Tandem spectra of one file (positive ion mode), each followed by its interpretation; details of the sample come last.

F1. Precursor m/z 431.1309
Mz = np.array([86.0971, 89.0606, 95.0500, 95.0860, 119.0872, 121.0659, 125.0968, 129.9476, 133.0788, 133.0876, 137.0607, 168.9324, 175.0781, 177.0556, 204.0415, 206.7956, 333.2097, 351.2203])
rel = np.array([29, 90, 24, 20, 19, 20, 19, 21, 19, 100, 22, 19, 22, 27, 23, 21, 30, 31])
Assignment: Low-mass fragments fit 125.0968 C8H13O+, 95.0860 C7H11+, 95.0500 C6H7O+, 86.0971 C5H12N+. Possible markers: 86.0971 (leucine or isoleucine immonium). Elutes at 2.8 min.

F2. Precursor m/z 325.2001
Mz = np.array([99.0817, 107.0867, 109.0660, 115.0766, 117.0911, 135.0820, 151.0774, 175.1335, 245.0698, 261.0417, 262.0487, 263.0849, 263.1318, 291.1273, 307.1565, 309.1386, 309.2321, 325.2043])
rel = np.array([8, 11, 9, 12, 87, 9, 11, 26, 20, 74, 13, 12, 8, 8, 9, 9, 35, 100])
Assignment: Low-mass fragments fit 117.0911 C6H13O2+. Elutes at 2.8 min.

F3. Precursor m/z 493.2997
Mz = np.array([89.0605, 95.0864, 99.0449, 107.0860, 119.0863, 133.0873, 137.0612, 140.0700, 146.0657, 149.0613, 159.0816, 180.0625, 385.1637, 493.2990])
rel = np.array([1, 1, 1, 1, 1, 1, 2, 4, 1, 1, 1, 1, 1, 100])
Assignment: Ion formula probably C22H46NaO10+. This ion alone may not settle the call. Elutes at 3.0 min.

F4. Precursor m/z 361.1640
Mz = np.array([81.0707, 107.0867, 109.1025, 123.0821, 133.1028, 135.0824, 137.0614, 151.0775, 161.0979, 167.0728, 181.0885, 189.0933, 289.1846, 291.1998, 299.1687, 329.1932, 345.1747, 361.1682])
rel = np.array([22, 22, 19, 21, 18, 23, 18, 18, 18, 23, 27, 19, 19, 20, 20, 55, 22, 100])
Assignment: Low-mass fragments fit 81.0707 C6H9+. Elutes at 3.0 min.

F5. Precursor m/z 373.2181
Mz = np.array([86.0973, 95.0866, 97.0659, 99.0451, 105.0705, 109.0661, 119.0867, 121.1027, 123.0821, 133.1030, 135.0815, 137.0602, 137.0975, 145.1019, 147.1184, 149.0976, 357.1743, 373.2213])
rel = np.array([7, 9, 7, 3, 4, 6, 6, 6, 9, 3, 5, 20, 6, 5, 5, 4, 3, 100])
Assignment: Low-mass fragments fit 145.1019 C11H13+, 137.0602 C8H9O2+, 105.0705 C8H9+. Elutes at 3.0 min.

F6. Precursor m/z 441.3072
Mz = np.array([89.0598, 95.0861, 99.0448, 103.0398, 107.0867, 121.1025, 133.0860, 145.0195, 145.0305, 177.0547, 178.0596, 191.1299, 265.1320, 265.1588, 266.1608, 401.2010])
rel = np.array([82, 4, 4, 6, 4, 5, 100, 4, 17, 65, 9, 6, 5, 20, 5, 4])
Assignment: Ion formula probably C21H45O9+. Class: Organooxygen compounds. Elutes at 3.2 min.
Peak formulas, by exact mass: 89.0598: C4H9O2+; 95.0861: C7H11+; 99.0448: C5H7O2+; 103.0398: C4H7O3+; 133.0860: C6H13O3+; 177.0547: C10H9O3+

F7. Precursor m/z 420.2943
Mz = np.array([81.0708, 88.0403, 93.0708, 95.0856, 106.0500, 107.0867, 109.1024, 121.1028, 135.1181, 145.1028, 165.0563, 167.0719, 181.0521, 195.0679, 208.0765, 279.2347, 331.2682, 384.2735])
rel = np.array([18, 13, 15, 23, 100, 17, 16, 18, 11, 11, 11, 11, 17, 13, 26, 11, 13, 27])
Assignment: Losses from the precursor: 2 H2O to 384.2735. Low-mass fragments fit 106.0500 C3H8NO3+, 95.0856 C7H11+. Elutes at 3.3 min.

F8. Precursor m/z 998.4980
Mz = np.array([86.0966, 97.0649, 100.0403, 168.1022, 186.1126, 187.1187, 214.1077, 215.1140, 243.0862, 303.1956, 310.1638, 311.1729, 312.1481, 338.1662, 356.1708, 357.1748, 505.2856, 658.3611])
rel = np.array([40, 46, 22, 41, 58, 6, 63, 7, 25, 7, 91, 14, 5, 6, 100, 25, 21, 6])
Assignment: Low-mass fragments fit 97.0649 C6H9O+, 86.0966 C5H12N+. Possible markers: 86.0966 (leucine or isoleucine immonium). Elutes at 3.3 min.

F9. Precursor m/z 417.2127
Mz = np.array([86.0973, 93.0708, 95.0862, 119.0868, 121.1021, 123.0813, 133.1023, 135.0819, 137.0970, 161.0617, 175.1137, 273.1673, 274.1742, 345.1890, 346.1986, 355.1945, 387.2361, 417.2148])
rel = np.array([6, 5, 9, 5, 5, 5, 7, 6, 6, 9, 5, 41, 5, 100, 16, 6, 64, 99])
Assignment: Low-mass fragments fit 123.0813 C8H11O+, 95.0862 C7H11+. Elutes at 3.4 min.

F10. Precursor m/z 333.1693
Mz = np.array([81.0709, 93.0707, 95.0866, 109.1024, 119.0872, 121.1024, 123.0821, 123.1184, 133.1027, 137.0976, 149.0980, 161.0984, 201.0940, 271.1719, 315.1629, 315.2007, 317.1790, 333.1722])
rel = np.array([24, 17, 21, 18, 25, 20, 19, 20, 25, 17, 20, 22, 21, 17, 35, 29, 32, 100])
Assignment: Low-mass fragments fit 93.0707 C7H9+. Elutes at 3.4 min.

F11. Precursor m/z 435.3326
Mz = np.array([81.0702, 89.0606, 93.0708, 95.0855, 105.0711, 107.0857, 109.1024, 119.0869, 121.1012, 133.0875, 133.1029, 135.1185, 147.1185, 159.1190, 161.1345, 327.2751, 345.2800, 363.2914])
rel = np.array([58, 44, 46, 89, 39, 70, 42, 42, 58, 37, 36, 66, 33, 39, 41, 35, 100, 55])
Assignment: Low-mass fragments fit 121.1012 C9H13+, 107.0857 C8H11+, 95.0855 C7H11+, 81.0702 C6H9+. Elutes at 3.5 min.

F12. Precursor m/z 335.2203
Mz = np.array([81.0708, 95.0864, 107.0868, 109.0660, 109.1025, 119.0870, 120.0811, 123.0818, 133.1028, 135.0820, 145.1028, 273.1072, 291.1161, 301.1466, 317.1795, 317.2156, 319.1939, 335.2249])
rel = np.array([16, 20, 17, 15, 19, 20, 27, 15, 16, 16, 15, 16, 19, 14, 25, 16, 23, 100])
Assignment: Low-mass fragments fit 120.0811 C8H10N+. Possible markers: 120.0811 (phenylalanine immonium). Elutes at 3.6 min.

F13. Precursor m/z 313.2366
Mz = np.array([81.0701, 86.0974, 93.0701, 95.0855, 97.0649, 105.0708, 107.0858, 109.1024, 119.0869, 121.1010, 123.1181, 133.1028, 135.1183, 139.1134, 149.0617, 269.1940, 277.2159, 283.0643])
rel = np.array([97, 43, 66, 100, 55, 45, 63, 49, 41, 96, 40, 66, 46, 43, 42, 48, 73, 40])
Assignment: Losses from the precursor: 2 H2O to 277.2159. Low-mass fragments fit 121.1010 C9H13+, 107.0858 C8H11+, 97.0649 C6H9O+, 95.0855 C7H11+, 93.0701 C7H9+, 81.0701 C6H9+. Elutes at 3.6 min.

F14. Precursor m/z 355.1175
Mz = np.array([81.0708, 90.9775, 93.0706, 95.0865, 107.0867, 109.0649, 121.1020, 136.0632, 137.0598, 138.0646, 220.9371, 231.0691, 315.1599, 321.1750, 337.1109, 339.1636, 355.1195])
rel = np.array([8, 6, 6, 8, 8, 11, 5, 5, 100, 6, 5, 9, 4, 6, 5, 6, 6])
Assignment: Low-mass fragments fit 109.0649 C7H9O+, 93.0706 C7H9+. Elutes at 3.6 min.

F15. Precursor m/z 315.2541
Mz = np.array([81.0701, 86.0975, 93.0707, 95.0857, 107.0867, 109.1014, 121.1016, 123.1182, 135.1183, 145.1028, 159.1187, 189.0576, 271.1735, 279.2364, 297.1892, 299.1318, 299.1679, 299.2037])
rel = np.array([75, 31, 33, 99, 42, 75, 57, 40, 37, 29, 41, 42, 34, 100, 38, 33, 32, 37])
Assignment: Low-mass fragments fit 109.1014 C8H13+, 95.0857 C7H11+, 93.0707 C7H9+, 81.0701 C6H9+. Elutes at 3.8 min.

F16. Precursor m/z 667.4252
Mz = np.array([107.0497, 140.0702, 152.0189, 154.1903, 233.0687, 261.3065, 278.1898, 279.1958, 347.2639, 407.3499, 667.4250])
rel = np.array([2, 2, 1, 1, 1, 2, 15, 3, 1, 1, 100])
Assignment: Ion formula probably C31H64NaO13+. This ion alone may not settle the call. Elutes at 3.8 min.

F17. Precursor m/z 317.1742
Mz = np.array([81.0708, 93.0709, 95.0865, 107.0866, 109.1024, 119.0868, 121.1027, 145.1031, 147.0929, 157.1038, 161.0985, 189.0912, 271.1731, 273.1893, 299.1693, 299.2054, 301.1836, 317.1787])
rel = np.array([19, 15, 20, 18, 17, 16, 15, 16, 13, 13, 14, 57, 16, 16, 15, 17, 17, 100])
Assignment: No annotation. Elutes at 3.8 min.

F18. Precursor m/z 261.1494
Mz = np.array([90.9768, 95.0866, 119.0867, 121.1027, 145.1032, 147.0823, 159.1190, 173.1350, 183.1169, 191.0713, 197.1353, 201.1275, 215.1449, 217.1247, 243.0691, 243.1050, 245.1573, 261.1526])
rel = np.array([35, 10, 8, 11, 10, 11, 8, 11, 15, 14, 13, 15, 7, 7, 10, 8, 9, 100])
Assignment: Losses from the precursor: C2H4O2 to 201.1275. Elutes at 4.0 min.

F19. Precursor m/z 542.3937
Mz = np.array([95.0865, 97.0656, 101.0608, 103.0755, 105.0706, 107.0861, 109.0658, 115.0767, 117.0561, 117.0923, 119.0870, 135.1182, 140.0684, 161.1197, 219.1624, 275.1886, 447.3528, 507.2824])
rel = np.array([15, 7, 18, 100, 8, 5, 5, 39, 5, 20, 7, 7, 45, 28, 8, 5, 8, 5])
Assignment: Low-mass fragments fit 107.0861 C8H11+, 105.0706 C8H9+, 103.0755 C5H11O2+, 97.0656 C6H9O+. Elutes at 4.1 min.

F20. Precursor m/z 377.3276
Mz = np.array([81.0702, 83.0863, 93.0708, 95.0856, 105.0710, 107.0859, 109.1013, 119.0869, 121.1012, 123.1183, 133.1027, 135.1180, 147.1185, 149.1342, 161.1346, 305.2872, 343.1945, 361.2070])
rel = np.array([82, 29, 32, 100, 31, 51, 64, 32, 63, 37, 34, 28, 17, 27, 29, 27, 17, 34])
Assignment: Low-mass fragments fit 121.1012 C9H13+, 109.1013 C8H13+, 107.0859 C8H11+, 95.0856 C7H11+, 83.0863 C6H11+, 81.0702 C6H9+. Candidate ion formulas, none certain: C21H45O5+ 0.36. Elutes at 4.1 min.

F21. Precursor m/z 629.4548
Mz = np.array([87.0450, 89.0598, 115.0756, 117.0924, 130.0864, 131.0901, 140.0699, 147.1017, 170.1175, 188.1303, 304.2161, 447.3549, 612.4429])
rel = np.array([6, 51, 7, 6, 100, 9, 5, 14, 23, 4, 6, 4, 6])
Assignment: Ion formula probably C37H61N2O6+. Elutes at 4.2 min.
Peak formulas, by exact mass: 87.0450: C4H7O2+; 115.0756: C6H11O2+; 130.0864: C6H12NO2+; 140.0699: C7H10NO2+; 147.1017: C7H15O3+; 170.1175: C9H16NO2+

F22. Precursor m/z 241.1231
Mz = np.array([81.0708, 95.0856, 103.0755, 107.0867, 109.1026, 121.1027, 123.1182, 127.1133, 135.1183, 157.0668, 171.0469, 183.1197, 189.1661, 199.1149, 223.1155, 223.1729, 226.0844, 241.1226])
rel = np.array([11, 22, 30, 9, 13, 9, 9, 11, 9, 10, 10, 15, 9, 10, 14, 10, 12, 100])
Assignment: Composition C16H17O2+; not identified further. A better scan would help confirm this. Elutes at 4.4 min.

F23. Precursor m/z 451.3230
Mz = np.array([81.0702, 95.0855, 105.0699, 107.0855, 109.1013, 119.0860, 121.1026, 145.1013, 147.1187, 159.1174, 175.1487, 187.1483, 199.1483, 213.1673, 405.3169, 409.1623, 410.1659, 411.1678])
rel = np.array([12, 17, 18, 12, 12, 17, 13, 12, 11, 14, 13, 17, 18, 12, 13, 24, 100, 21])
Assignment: Ion formula probably C30H43O3+. Elutes at 4.4 min.

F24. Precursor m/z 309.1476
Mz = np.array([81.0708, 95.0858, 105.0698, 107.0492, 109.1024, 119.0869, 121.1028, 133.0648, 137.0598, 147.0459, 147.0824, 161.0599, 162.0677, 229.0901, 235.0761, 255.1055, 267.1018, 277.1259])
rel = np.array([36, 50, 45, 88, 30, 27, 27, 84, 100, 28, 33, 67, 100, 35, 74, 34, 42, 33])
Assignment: Low-mass fragments fit 107.0492 C7H7O+, 105.0698 C8H9+, 95.0858 C7H11+. Candidate ion formulas, none certain: C20H21O3+ 0.22. Elutes at 4.5 min.

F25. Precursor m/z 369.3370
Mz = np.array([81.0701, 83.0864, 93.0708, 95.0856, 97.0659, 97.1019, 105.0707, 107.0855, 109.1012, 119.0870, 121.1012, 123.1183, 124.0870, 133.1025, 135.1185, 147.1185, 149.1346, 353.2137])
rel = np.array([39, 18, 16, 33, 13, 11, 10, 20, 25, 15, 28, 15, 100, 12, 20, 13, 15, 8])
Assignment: Ion formula probably C23H45O3+. Elutes at 4.6 min.

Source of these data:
Species: Zea mays with Bacillus subtilis
Mass spectrometer: Q-Exactive
Preparation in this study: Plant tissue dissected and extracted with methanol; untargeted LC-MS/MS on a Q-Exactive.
Treatment: Bacillus subtilis inoculation
Extract: methanol
Material: corn plant tissue
Data set: Corn-Bacillus Interaction V
MassIVE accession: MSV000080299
